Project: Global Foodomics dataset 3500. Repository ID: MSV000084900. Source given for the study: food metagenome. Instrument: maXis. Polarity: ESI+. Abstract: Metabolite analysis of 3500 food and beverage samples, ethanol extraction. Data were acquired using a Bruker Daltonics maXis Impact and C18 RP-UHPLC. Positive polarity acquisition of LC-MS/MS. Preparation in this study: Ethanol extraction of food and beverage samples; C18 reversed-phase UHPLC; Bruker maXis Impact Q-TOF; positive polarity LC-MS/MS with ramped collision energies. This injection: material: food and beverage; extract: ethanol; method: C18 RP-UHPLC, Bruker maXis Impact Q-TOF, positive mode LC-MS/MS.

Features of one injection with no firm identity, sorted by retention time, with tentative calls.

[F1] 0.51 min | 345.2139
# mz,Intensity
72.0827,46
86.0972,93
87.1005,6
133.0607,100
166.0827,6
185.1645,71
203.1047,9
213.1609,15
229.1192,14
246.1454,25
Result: Likely formula C15H28N4O5 ([M+H]+, ion C15H29N4O5+). Class: Polypeptides. (p = 1.00).
Chance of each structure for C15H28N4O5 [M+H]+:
- Val-Leu-Asn, CC(C)CC(NC(=O)C(N)C(C)C)C(=O)NC(CC(N)=O)C(=O)O (0.21)
- Val-Ile-Asn, CCC(C)C(NC(=O)C(N)C(C)C)C(=O)NC(CC(N)=O)C(=O)O (0.08)
- none of these (0.71)

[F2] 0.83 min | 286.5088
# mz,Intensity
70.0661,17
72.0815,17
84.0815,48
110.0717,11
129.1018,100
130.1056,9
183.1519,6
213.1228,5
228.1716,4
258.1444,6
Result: Low-mass fragments fit 84.0815 C5H10N+, 72.0815 C4H10N+, 70.0661 C4H8N+.

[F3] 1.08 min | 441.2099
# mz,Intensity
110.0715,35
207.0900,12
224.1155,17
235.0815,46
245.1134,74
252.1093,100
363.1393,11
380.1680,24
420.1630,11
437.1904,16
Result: Low-mass fragments fit 110.0715 C5H8N3+.

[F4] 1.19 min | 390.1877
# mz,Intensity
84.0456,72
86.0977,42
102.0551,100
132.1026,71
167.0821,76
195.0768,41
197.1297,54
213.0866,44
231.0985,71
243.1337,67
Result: [M+H]+ of C16H27N3O8; a weak lead is Glu-Glu-Ile, CCC(C)C(NC(=O)C(CCC(=O)O)NC(=O)C(N)CCC(=O)O)C(=O)O or something close to it. (p = 0.52).
Chance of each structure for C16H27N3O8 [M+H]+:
- Glu-Glu-Leu, CC(C)CC(NC(=O)C(CCC(=O)O)NC(=O)C(N)CCC(=O)O)C(=O)O (0.30)
- Glu-Glu-Ile, CCC(C)C(NC(=O)C(CCC(=O)O)NC(=O)C(N)CCC(=O)O)C(=O)O (0.08)
- none of these (0.62)

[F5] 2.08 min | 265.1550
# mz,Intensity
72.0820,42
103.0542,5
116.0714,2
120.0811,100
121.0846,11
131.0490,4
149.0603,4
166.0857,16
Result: Likely formula C14H20N2O3 ([M+H]+, ion C14H21N2O3+). Class: Carboxylic acids and derivatives. (p = 1.00).
Chance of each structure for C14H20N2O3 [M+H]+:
- Valylphenylalanine, CC(C)C(N)C(=O)NC(Cc1ccccc1)C(=O)O (0.10)
- none of these (0.90)

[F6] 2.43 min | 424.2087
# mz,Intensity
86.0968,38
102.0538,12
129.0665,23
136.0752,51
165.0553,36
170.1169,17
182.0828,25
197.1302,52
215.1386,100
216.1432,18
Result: Low-mass fragments fit 129.0665 C5H9N2O2+, 86.0968 C5H12N+.

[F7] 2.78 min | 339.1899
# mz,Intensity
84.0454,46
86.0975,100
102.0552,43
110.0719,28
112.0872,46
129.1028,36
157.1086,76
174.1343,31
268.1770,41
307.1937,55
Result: Low-mass fragments fit 157.1086 C6H13N4O+, 112.0872 C5H10N3+, 84.0454 C4H6NO+.

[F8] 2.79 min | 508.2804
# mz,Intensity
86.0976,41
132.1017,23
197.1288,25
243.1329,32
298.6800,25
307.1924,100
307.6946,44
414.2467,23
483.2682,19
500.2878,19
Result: Unknown.

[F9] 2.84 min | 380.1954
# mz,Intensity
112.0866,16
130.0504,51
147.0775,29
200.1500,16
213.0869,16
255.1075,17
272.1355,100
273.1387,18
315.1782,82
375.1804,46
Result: Low-mass fragments fit 130.0504 C5H8NO3+, 112.0866 C5H10N3+.

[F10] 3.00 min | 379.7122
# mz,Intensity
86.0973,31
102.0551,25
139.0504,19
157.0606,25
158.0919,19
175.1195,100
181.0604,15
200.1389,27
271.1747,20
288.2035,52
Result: Low-mass fragments fit 157.0606 C6H9N2O3+, 102.0551 C4H8NO2+, 86.0973 C5H12N+.

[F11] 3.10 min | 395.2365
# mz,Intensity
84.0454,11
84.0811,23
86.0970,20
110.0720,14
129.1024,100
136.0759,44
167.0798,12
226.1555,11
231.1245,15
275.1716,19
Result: Low-mass fragments fit 86.0970 C5H12N+, 84.0811 C5H10N+, 84.0454 C4H6NO+.

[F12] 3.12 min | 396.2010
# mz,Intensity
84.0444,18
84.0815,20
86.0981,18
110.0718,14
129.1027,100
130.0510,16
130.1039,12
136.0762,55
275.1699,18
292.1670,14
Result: Low-mass fragments fit 136.0762 C8H10NO+, 129.1027 C6H13N2O+, 84.0815 C5H10N+.

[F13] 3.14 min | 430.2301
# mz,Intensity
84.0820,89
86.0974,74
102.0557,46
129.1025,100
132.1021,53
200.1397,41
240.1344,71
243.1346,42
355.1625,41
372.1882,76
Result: Low-mass fragments fit 129.1025 C6H13N2O+, 102.0557 C4H8NO2+, 86.0974 C5H12N+.

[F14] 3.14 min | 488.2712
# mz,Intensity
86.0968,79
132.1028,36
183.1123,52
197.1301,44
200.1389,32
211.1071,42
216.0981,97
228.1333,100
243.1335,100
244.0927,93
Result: Likely formula C21H37N5O8 ([M+H]+, ion C21H38N5O8+). (p = 0.74)

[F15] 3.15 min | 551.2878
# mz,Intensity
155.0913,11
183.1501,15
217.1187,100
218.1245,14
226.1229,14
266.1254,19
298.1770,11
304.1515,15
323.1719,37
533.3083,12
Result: Unassigned.

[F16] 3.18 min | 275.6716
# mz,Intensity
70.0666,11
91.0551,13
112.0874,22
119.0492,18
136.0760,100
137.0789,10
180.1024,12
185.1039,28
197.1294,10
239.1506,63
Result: Unknown.

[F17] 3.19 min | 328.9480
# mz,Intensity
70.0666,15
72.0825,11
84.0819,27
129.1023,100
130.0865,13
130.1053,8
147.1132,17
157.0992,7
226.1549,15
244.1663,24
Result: Unknown.

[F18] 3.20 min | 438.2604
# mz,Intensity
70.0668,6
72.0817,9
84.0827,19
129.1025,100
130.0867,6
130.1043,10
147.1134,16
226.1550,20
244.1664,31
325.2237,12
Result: Low-mass fragments fit 147.1134 C6H15N2O2+, 129.1025 C6H13N2O+, 72.0817 C4H10N+. Candidate ion formulas, none certain: C22H36N3O6+ (score 0.16, explains 63%).

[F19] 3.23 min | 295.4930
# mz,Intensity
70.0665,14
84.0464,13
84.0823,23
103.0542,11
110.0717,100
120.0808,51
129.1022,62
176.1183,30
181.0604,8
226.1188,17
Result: Unknown.

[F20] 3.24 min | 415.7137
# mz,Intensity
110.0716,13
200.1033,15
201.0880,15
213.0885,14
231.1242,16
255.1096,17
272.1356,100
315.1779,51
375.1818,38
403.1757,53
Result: Low-mass fragments fit 110.0716 C5H8N3+.

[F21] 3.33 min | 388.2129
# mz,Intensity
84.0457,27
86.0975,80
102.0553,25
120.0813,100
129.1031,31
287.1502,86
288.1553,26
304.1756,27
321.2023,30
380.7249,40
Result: Low-mass fragments fit 129.1031 C6H13N2O+, 120.0813 C8H10N+, 102.0553 C4H8NO2+.

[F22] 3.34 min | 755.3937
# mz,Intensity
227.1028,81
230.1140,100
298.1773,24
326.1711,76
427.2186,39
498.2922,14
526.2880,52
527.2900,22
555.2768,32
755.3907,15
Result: Likely formula C33H54N8O12 ([M+H]+, ion C33H55N8O12+). (p = 0.88)

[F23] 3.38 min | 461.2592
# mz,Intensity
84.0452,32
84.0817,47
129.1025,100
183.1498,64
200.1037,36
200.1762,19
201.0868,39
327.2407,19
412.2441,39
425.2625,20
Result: Low-mass fragments fit 129.1025 C6H13N2O+, 84.0817 C5H10N+, 84.0452 C4H6NO+.

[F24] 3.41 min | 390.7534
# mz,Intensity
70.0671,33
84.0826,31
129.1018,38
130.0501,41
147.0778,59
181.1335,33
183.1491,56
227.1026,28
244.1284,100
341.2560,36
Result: Low-mass fragments fit 130.0501 C5H8NO3+.

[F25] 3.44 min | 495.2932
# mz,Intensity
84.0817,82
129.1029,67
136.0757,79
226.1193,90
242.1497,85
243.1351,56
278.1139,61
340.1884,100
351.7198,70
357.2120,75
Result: Low-mass fragments fit 129.1029 C6H13N2O+, 84.0817 C5H10N+.

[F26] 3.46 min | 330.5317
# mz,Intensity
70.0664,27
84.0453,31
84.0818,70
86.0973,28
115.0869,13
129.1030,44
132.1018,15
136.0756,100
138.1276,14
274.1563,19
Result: Low-mass fragments fit 129.1030 C6H13N2O+, 84.0818 C5H10N+, 84.0453 C4H6NO+.

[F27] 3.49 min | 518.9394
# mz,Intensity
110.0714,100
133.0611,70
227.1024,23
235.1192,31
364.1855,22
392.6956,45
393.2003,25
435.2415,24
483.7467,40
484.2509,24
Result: Low-mass fragments fit 110.0714 C5H8N3+.

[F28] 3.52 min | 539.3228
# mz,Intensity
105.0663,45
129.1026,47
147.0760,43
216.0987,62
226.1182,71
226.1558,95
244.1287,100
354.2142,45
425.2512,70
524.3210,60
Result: Likely formula C30H42N4O5 ([M+H]+, ion C30H43N4O5+). A better scan would help confirm this. (p = 0.91).
Chance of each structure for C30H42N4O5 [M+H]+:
- COc1ccc(C=CC(=O)N2CCCCNCCCNC(c3ccc(O)cc3)CC(=O)NCCC2)cc1OC (in silico) (0.12)
- none of these (0.88)

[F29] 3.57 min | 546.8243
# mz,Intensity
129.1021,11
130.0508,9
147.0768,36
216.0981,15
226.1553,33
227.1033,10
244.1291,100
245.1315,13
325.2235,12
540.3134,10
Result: Low-mass fragments fit 147.0768 C5H11N2O3+, 130.0508 C5H8NO3+.

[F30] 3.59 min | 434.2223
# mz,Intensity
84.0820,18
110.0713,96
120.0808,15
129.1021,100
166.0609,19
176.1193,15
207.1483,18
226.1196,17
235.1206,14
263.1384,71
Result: Low-mass fragments fit 120.0808 C8H10N+, 110.0713 C5H8N3+.

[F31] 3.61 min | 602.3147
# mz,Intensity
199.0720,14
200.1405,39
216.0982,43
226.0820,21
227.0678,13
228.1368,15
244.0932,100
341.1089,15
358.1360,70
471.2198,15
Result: [M+H]+ of C25H43N7O10; a weak lead is CC(C)CC(NC(=O)C(CC(C)C)NC(=O)C(CC(N)=O)NC(=O)C(CCC(=O)O)NC(=O)C(N)CC(N)=O)C(=O)O or something close to it. (p = 0.52).
Chance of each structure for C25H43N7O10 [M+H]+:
- CC(C)CC(NC(=O)C(CC(C)C)NC(=O)C(CC(N)=O)NC(=O)C(CCC(=O)O)NC(=O)C(N)CC(N)=O)C(=O)O (0.18)
- CCC(C)C(NC(=O)C(CC(N)=O)NC(=O)C(CCC(=O)O)NC(=O)C(N)CC(N)=O)C(=O)NC(CC(C)C)C(=O)O (in silico) (0.03)
- none of these (0.79)

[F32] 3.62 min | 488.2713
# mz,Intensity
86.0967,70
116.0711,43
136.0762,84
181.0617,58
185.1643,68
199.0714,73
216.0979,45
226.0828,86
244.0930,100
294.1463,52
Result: Low-mass fragments fit 136.0762 C8H10NO+, 116.0711 C5H10NO2+, 86.0967 C5H12N+.

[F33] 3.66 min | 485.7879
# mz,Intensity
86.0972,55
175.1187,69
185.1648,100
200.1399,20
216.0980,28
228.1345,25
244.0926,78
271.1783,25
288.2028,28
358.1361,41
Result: Low-mass fragments fit 86.0972 C5H12N+.

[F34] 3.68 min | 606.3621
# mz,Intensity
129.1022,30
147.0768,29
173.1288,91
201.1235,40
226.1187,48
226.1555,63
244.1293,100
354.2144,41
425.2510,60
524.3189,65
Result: Ion formula probably C26H54NO14+. The selected precursor is its M+2 isotope peak.
